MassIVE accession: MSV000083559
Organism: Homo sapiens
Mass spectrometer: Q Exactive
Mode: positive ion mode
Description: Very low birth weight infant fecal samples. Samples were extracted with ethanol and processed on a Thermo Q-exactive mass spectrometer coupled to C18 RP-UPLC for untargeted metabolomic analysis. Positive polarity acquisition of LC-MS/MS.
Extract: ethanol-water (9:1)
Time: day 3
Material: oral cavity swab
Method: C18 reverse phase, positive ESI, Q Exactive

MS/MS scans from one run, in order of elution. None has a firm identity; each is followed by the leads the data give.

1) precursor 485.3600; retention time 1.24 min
102.0914 100 C5H12NO+
108.1258 8
111.0904 7
129.0986 8
137.0598 8 C8H9O2+
140.0677 53
179.2292 8
184.1698 52 C11H22NO+
193.1622 7
202.1071 11 C9H16NO4+
236.0594 13
302.1954 9 C15H28NO5+
373.1827 7
410.8845 8
485.3582 87 C26H49N2O6+ precursor
Assignment: C26H49N2O6+; most likely C26H48N2O6 as [M+H]+. No structure assigned.
Structure candidates for C26H48N2O6 [M+H]+, most likely first: CC1(C)CC(OC(=O)CCC(=O)OC2CC(C)(C)N(CCO)C(C)(C)C2)CC(C)(C)N1CCO: 0.46; CCON1C(C)(C)CC(OC(=O)CCC(=O)OC2CC(C)(C)N(OCC)C(C)(C)C2)CC1(C)C: 0.11; CC1(C)CC(C(CC(=O)O)(C(=O)O)C2CC(C)(C)N(CCO)C(C)(C)C2)CC(C)(C)N1CCO: 0.04; CC(C)C1CC(OC(=O)CCC(=O)OC2CC(C(C)C)N(O)C(C(C)C)C2)CC(C(C)C)N1O: 0.03; CC(O)N1C(C)(C)CC(OC(=O)CCC(=O)OC2CC(C)(C)N(C(C)O)C(C)(C)C2)CC1(C)C: 0.03; other: 0.33

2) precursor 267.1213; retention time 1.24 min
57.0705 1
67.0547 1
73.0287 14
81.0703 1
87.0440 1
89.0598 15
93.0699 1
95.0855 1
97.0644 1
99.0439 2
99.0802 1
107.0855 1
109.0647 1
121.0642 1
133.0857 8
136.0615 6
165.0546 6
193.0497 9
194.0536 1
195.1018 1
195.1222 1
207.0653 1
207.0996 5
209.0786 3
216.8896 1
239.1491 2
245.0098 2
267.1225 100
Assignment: Precursor loses C2H4O2 to 207.0996. By mass alone: 107.0855 C8H11+, 95.0855 C7H11+, 93.0699 C7H9+, 89.0598 C4H9O2+, 87.0440 C4H7O2+, 81.0703 C6H9+, 73.0287 C3H5O2+, 67.0547 C5H7+, 57.0705 C4H9+.

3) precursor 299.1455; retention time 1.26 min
55.0548 1
87.0441 19 C4H7O2+
89.0597 21 C4H9O2+
95.0856 1 C7H11+
99.0440 1 C5H7O2+
103.0385 3 C4H7O3+
109.0651 1 C7H9O+
131.0698 3 C6H11O3+
133.0859 11 C6H13O3+
137.0590 1 C8H9O2+
140.0681 3
175.0955 1 C8H15O4+
177.1117 5 C8H17O4+
196.0967 1
219.1226 1 C10H19O5+
235.1151 1
236.0593 2
237.1326 1 C10H21O6+
239.1251 3 C11H20NaO4+
241.1040 1 C10H18NaO5+
245.9658 1
253.1272 6
254.0689 1
281.1349 5 C13H22NaO5+
281.2249 1
283.1750 7
286.7868 1
299.1455 100 C13H24NaO6+ precursor
Assignment: C13H24NaO6+; most likely C13H24O6 as [M+Na]+. No structure assigned. A better scan would help confirm this.

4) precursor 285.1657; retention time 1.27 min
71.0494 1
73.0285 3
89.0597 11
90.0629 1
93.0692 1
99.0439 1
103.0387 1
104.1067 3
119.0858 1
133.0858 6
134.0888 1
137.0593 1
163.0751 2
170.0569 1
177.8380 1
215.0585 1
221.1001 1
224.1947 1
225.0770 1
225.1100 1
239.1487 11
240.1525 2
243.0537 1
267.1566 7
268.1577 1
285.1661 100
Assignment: Tentative formulas, best first: C10H25N2O7+, score 0.84. The first would be C10H24N2O7 as [M+H]+. Assuming C10H25N2O7+: main product ions: 267.1566 C10H23N2O6+, 137.0593 C8H9O2+, 133.0858 C6H13O3+, 119.0858 C9H11+, 104.1067 C5H14NO+, 103.0387 C4H7O3+, 99.0439 C5H7O2+, 93.0692 C7H9+, 89.0597 C4H9O2+, 73.0285 C3H5O2+, 71.0494 C4H7O+. Precursor loses H2O to 267.1566.

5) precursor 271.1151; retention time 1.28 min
81.0700 4 C6H9+
84.9598 5
87.0440 41 C4H7O2+
89.0597 10 C4H9O2+
95.0492 4 C6H7O+
95.0856 4 C7H11+
99.0442 12 C5H7O2+
103.0388 10 C4H7O3+
104.1072 5
109.0285 17 C6H5O2+
123.0803 3 C8H11O+
127.0391 4 C6H7O3+
131.0705 10 C6H11O3+
133.0856 5 C6H13O3+
139.0387 4 C7H7O3+
151.0754 5 C9H11O2+
163.0754 3 C10H11O2+
165.0910 4 C10H13O2+
167.0703 9 C9H11O3+
171.0651 4 C8H11O4+
192.9102 12
207.1220 4 C9H19O5+
210.9207 4
213.1124 10 C11H17O4+
219.1223 4 C10H19O5+
220.9046 4
248.9014 4
271.1149 100 C11H20NaO6+ precursor
Assignment: Tentative composition C11H20NaO6+. This ion alone may not settle the call.

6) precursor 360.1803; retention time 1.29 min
84.0805 3
85.0286 3
102.0911 14
104.1070 9
105.0336 33 C7H5O+
127.0385 3
137.0594 12 C8H9O2+
140.0685 4
149.0598 15 C9H9O2+
163.0753 100 C10H11O2+
163.1501 3
164.0788 10
181.0493 5 C9H9O4+
236.0596 3
327.7662 2
Assignment: [M+NH4]+ of C20H22O5; best candidate, uncertain: Di(propylene glycol) dibenzoate, CC(COCC(C)OC(=O)c1ccccc1)OC(=O)c1ccccc1. Likely class: Benzene and substituted derivatives.
Structure candidates for C20H22O5 [M+NH4]+, most likely first: Di(propylene glycol) dibenzoate, CC(COCC(C)OC(=O)c1ccccc1)OC(=O)c1ccccc1: 0.60; 2-(2-benzoyloxypropoxy)propyl benzoate, CC(COC(=O)c1ccccc1)OCC(C)OC(=O)c1ccccc1: 0.14; 2-(1-benzoyloxypropan-2-yloxy)propyl benzoate, CC(COC(=O)c1ccccc1)OC(C)COC(=O)c1ccccc1: 0.06; 3-(3-benzoyloxypropoxy)propyl benzoate, O=C(OCCCOCCCOC(=O)c1ccccc1)c1ccccc1: 0.04; other: 0.16

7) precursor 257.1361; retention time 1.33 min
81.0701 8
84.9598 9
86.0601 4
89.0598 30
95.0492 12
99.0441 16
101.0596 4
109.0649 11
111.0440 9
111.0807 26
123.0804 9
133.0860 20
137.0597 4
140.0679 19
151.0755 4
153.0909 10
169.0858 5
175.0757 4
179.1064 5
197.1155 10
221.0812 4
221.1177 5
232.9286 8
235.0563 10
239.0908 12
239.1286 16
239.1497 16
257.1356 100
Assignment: Precursor loses C2H4O2 to 197.1155. By mass alone: 89.0598 C4H9O2+, 86.0601 C4H8NO+, 81.0701 C6H9+.

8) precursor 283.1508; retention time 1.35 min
73.0287 9 C3H5O2+
87.0439 8 C4H7O2+
89.0598 62 C4H9O2+
95.0490 1
99.0442 1
133.0859 30 C6H13O3+
134.0892 1
151.0965 2
152.0567 1
155.0709 1
163.0755 1
177.1122 6 C8H17O4+
223.0937 9 C10H16NaO4+
225.0760 6
225.1099 2
239.1489 22
265.1045 2
265.1415 2
267.1439 1
283.1511 100 C13H24NaO5+ precursor
Assignment: Tentative composition C13H24NaO5+. A better scan would help confirm this.

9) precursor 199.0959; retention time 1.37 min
74.0967 20
88.9685 11
93.0700 26 C7H9+
95.0492 100 C6H7O+
97.0649 15 C6H9O+
99.0441 36 C5H7O2+
107.0854 15 C8H11+
109.0648 15 C7H9O+
111.0805 19 C7H11O+
121.0646 14 C8H9O+
123.0443 10 C7H7O2+
125.0027 15
128.9508 56
135.0804 52 C9H11O+
135.9455 14
139.0753 28 C8H11O2+
140.0468 31 C7H8O3+•
146.9613 32
153.0910 46 C9H13O2+
153.9561 11
154.0854 16
155.0703 18 C8H11O3+
158.9614 22
163.0755 42 C10H11O2+
176.9830 11
181.0859 99 C10H13O3+
182.0903 12
199.0954 16 C10H15O4+ precursor
Assignment: C10H15O4+; most likely C10H14O4 as [M+H]+. No structure assigned. A better scan would help confirm this.
Structure candidates for C10H14O4 [M+H]+, most likely first: 1-(2-methyl-5-oxooxolan-2-yl)pentane-1,4-dione, CC(=O)CCC(=O)C1(C)CCC(=O)O1: 0.32; 2-(3-carboxy-2-hydroxypropyl)-3-methyl-2-cyclopentenone, CC1=C(CC(O)CC(=O)O)C(=O)CC1: 0.05; Stagonolide d, CC1OC(=O)CCC(O)C=CC2OC12: 0.04; other: 0.59

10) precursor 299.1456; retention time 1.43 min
70.0652 1
85.0649 1
87.0442 21 C4H7O2+
88.0476 1
89.0598 19 C4H9O2+
95.0491 2 C6H7O+
99.0440 3 C5H7O2+
104.1068 1
109.0649 1
122.9341 1
123.0803 1 C8H11O+
131.0699 1 C6H11O3+
133.0859 10 C6H13O3+
145.1012 1
153.0907 1
165.0902 1
167.0689 1
175.0958 3 C8H15O4+
177.1118 2 C8H17O4+
179.0698 1
225.1103 1 C10H18NaO4+
239.1270 1
251.1252 3 C12H20NaO4+
263.1268 1
281.1358 7 C13H22NaO5+
282.1376 1
283.1744 8
299.1456 100 C13H24NaO6+ precursor
Assignment: C13H24NaO6+; most likely C13H24O6 as [M+Na]+. No structure assigned. A better scan would help confirm this.

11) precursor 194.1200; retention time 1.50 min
55.0184 16 C3H3O+
58.0656 16 C3H8N+
59.0496 6 C3H7O+
72.0810 4 C4H10N+
87.0441 7 C4H7O2+
89.0598 90
91.0541 4 C7H7+
93.0698 7 C7H9+
105.0700 5 C8H9+
107.0491 8 C7H7O+
107.0703 5
107.0855 10 C8H11+
121.0646 5 C8H9O+
121.1010 9 C9H13+
131.0856 5 C10H11+
133.0647 5 C9H9O+
133.0860 20
135.0440 49 C8H7O2+
135.0803 13 C9H11O+
136.0474 5
138.0658 5
141.0546 29
147.0805 5 C10H11O+
149.0600 4 C9H9O2+
149.0962 11 C10H13O+
153.0910 4 C9H13O2+
177.0904 5 C11H13O2+
194.1174 100 C11H16NO2+ precursor
Assignment: C11H16NO2+; most likely C11H15NO2 as [M+H]+. No structure assigned.

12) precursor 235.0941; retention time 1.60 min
57.0705 3 C4H9+
62.0604 1
69.0702 3 C5H9+
81.0701 6 C6H9+
95.0855 3 C7H11+
97.0649 5 C6H9O+
102.0910 1
109.0647 3 C7H9O+
111.0804 7 C7H11O+
125.0962 2 C8H13O+
127.0754 3 C7H11O2+
135.0802 2 C9H11O+
139.0752 9 C8H11O2+
151.0372 2 C6H8NaO3+
153.0908 5 C9H13O2+
157.0858 14 C8H13O3+
167.0700 5 C9H11O3+
175.0744 2 C11H11O2+
177.0541 3
179.1070 2
181.0860 3 C10H13O3+
193.1385 1
195.0873 6
199.0963 11 C10H15O4+
201.0749 3
201.1122 5
217.1070 4
235.0940 100 C11H16NaO4+ precursor
Assignment: Tentative composition C11H16NaO4+.

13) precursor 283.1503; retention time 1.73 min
71.0495 2 C4H7O+
73.0287 2 C3H5O2+
87.0440 2 C4H7O2+
89.0598 14 C4H9O2+
95.0492 3 C6H7O+
99.0440 7 C5H7O2+
107.0857 1 C8H11+
109.0647 2 C7H9O+
111.0802 1 C7H11O+
123.0417 3 C5H8NaO2+
123.0805 1 C8H11O+
125.0598 1 C7H9O2+
133.0858 7 C6H13O3+
147.0804 1 C10H11O+
149.0962 1 C10H13O+
165.0911 2 C10H13O2+
189.0913 1
201.0432 1
205.1221 2 C13H17O2+
229.1226 1
239.1483 2
241.0158 4
243.0535 3
247.1329 3
259.0259 4
261.0635 2
265.1418 5 C13H22NaO4+
283.1507 100 C13H24NaO5+ precursor
Assignment: C13H24NaO5+; most likely C13H24O5 as [M+Na]+. No structure assigned. A better scan would help confirm this.

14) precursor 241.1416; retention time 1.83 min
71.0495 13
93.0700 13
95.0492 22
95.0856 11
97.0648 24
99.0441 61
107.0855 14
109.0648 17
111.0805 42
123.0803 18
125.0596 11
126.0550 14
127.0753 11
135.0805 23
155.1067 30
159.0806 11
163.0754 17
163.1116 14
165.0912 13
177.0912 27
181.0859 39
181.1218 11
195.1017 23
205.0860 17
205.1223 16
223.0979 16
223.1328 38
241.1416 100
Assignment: By mass alone: 107.0855 C8H11+, 95.0856 C7H11+, 93.0700 C7H9+, 71.0495 C4H7O+.

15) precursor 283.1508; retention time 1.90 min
73.0650 2 C4H9O+
81.0701 2 C6H9+
89.0597 10 C4H9O2+
95.0491 6 C6H7O+
95.0856 2 C7H11+
99.0440 8 C5H7O2+
109.0648 3 C7H9O+
117.0910 3 C6H13O2+
123.0803 2 C8H11O+
123.1167 3 C9H15+
125.0597 1 C7H9O2+
133.0858 5 C6H13O3+
153.0910 2 C9H13O2+
161.0960 2 C11H13O+
165.0908 2 C10H13O2+
183.1017 2 C10H15O3+
189.0908 2
202.1074 4
205.1220 2 C13H17O2+
207.1012 2
223.1323 2 C13H19O3+
229.1229 2
243.1461 3
247.1325 4
265.1411 26 C13H22NaO4+
266.1448 4
267.1793 2
283.1509 100 C13H24NaO5+ precursor
Assignment: C13H24NaO5+; most likely C13H24O5 as [M+Na]+. No structure assigned. A better scan would help confirm this.

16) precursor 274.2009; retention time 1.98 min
83.0857 2
97.1012 5 C7H13+
99.0440 2
107.0854 2
111.0805 2
125.0962 6 C8H13O+
211.1329 2
215.1279 100 C11H19O4+
216.1312 13
221.1174 2
239.1275 3
274.2009 40 C14H28NO4+ precursor
Assignment: C14H28NO4+; most likely C14H28NO4 as [M]+. No structure assigned.
Structure candidates for C14H28NO4 [M]+, most likely first: 2-(8-carboxyoctanoyloxy)ethyl-trimethylazanium, C[N+](C)(C)CCOC(=O)CCCCCCCC(=O)O (in silico): 0.11; other: 0.89

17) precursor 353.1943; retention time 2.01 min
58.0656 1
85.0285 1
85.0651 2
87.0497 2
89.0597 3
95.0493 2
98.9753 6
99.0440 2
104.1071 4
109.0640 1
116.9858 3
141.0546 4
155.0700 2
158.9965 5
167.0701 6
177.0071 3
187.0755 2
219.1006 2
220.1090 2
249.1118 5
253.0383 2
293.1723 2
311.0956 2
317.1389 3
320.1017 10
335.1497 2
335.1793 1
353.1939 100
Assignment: Tentative composition C17H30NaO6+. A better scan would help confirm this.

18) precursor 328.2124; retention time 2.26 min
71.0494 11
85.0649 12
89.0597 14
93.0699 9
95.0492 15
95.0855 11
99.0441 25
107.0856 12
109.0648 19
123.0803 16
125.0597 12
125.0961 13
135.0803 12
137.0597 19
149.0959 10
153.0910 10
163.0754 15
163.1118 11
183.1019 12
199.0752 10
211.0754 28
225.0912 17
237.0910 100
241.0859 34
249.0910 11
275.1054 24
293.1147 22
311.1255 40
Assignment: C17H30NO5+; most likely C17H26O5 as [M+NH4]+. No structure assigned. Much of the strong signal is not assigned to this ion.

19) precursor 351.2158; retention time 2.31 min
59.0496 8 C3H7O+
93.0698 5 C7H9+
95.0855 7 C7H11+
99.0440 14 C5H7O2+
101.0597 5 C5H9O2+
107.0855 7 C8H11+
109.0648 6 C7H9O+
111.0805 6 C7H11O+
123.0803 8 C8H11O+
125.0597 5 C7H9O2+
125.0959 10 C8H13O+
135.0803 6 C9H11O+
139.0752 5 C8H11O2+
147.1165 5 C11H15+
149.0959 8 C10H13O+
153.0908 7 C9H13O2+
165.0911 6 C10H13O2+
167.1066 8 C10H15O2+
183.1016 12 C10H15O3+
195.1016 8 C11H15O3+
209.1169 8 C12H17O3+
257.0673 6
266.0727 6
293.1735 13 C17H25O4+
315.1953 5 C20H27O3+
333.1678 6
333.2061 8 C20H29O4+
351.2153 100 C20H31O5+ precursor
Assignment: Composition C20H31O5+; not identified further. A better scan would help confirm this.
